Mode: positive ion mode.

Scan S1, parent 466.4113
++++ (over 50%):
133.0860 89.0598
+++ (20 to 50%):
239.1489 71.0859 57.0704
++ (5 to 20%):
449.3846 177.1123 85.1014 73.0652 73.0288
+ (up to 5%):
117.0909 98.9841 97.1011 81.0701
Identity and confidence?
Losses from the precursor: NH3 to 449.3846. Fragments: 449.3846 C25H53O6+, 239.1489 C10H23O6+, 85.1014 C6H13+, 73.0652 C4H9O+, 71.0859 C5H11+, 57.0704 C4H9+. [M+NH4]+ of C25H52O6; a weak lead is CCCCCCCCCCCCCCCOCCOCCOCCOCCOCCO or something close to it. Observed at 321 s.
Candidates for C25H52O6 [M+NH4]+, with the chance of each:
  CCCCCCCCCCCCCCCOCCOCCOCCOCCOCCO (0.54)
  other (0.46)

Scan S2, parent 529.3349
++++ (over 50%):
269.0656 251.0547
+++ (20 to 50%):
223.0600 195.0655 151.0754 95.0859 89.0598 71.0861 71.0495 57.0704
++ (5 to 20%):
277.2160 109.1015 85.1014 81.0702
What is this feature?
Fragments with one fitting formula: 95.0859 C7H11+, 71.0495 C4H7O+, 57.0704 C4H9+. No formula scored well. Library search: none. Observed at 322 s.

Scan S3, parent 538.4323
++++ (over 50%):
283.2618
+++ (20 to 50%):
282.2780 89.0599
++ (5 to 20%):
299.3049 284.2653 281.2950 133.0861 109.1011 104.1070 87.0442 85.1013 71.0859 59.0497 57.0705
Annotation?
Ion formula probably C28H60NO8+. Observed at 318 s.

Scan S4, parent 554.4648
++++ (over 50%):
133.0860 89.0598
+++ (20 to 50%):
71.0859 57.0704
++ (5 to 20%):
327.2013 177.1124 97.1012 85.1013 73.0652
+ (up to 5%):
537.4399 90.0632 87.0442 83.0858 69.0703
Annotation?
Fragment formulas: 71.0859 C5H11+, 57.0704 C4H9+. [M+NH4]+ of C29H60O8; a weak lead is CCCCCCCCCCCCCCCOCCOCCOCCOCCOCCOCCOCCO or something close to it. Class: Organooxygen compounds. Observed at 319 s.
Candidates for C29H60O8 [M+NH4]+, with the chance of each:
  CCCCCCCCCCCCCCCOCCOCCOCCOCCOCCOCCOCCO (0.65)
  other (0.35)

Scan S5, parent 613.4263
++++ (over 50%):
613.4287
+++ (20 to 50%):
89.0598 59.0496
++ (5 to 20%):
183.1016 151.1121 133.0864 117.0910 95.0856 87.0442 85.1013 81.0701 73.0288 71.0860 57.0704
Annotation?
Fragments with one fitting formula: 89.0598 C4H9O2+, 87.0442 C4H7O2+, 59.0496 C3H7O+. No formula scored well. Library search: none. Observed at 320 s.

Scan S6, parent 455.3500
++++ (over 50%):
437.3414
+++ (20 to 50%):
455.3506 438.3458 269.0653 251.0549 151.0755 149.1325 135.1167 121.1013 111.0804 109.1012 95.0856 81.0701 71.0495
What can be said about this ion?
Losses from the precursor: H2O to 437.3414. Main product ions: 437.3414 C30H45O2+, 149.1325 C11H17+. Ion C30H47O3+, likely [M+H]+ of C30H46O3; structure open. Observed at 321 s.

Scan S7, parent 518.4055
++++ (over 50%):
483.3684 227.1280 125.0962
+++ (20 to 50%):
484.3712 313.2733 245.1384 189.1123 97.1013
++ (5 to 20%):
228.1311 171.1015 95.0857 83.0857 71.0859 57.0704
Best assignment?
Losses from the precursor: H2O + NH3 to 483.3684. Fragment formulas: 483.3684 C28H51O6+, 313.2733 C19H37O3+, 245.1384 C12H21O5+, 227.1280 C12H19O4+, 189.1123 C9H17O4+, 125.0962 C8H13O+. Ion formula probably C28H56NO7+. Observed at 322 s.

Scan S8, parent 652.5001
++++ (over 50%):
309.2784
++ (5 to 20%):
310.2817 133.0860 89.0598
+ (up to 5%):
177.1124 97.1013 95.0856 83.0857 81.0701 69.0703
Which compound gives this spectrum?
[M+NH4]+ of C34H66O10; a weak lead is CCCCCCCCC=CCCCCCCCC(=O)OCCOCCOCCOCCOCCOCCOCCOCCO or something close to it. Observed at 317 s.
Candidates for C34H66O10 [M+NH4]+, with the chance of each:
  CCCCCCCCC=CCCCCCCCC(=O)OCCOCCOCCOCCOCCOCCOCCOCCO (0.59)
  other (0.41)

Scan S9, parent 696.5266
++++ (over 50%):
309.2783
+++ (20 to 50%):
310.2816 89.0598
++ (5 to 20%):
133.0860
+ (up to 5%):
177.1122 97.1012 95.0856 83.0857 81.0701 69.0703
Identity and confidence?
[M+NH4]+ of C36H70O11; a weak lead is CCCCCCCCC=CCCCCCCCC(=O)OCCOCCOCCOCCOCCOCCOCCOCCOCCO or something close to it. Class: Fatty Acyls. Observed at 318 s.
Candidates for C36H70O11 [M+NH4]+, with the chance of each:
  CCCCCCCCC=CCCCCCCCC(=O)OCCOCCOCCOCCOCCOCCOCCOCCOCCO (0.65)
  other (0.35)

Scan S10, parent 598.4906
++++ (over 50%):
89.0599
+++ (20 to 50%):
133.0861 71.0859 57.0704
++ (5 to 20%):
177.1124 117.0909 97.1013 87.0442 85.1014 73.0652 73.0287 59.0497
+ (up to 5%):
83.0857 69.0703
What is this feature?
Fragments: 85.1014 C6H13+, 71.0859 C5H11+, 57.0704 C4H9+. [M+NH4]+ of C31H64O9; a weak lead is CCCCCCCCCCCCCCCOCCOCCOCCOCCOCCOCCOCCOCCO or something close to it. Observed at 318 s.
Candidates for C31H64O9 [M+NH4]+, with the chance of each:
  CCCCCCCCCCCCCCCOCCOCCOCCOCCOCCOCCOCCOCCO (0.63)
  other (0.37)

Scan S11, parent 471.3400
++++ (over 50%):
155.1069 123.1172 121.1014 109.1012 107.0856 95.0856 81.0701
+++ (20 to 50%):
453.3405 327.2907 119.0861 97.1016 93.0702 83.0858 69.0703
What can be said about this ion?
Fragments with one fitting formula: 155.1069 C9H15O2+, 121.1014 C9H13+, 95.0856 C7H11+. No formula scored well. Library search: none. Observed at 319 s.

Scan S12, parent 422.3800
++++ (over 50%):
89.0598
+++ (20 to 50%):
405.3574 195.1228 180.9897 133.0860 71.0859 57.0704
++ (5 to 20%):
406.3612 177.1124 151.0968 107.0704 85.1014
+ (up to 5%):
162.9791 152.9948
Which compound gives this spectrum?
Fragments with one fitting formula: 89.0598 C4H9O2+, 71.0859 C5H11+, 57.0704 C4H9+. No formula scored well. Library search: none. Observed at 321 s.

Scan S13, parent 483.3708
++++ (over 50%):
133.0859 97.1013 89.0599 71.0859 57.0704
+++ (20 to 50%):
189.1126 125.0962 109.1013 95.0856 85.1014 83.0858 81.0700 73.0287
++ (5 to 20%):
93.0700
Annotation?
Ion formula probably C28H51O6+. May be an in-source fragment. Observed at 322 s.

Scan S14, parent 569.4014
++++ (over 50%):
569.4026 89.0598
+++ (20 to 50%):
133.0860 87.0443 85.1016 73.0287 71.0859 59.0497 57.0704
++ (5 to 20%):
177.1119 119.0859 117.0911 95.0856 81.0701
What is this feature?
Ion formula probably C30H58NaO8+. Another ion of the same compound would help confirm this. Observed at 321 s.

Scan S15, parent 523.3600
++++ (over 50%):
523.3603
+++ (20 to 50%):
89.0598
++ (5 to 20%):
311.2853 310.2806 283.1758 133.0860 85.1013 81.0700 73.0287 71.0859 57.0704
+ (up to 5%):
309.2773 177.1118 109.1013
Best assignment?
Fragments: 85.1013 C6H13+, 73.0287 C3H5O2+, 71.0859 C5H11+, 57.0704 C4H9+. Ion formula probably C28H52NaO7+. Observed at 322 s.

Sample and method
Source: Homo sapiens
MS platform: Q Exactive
Method: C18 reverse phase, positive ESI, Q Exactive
Time: day 4
Extract: ethanol-water (9:1)
Material: feces
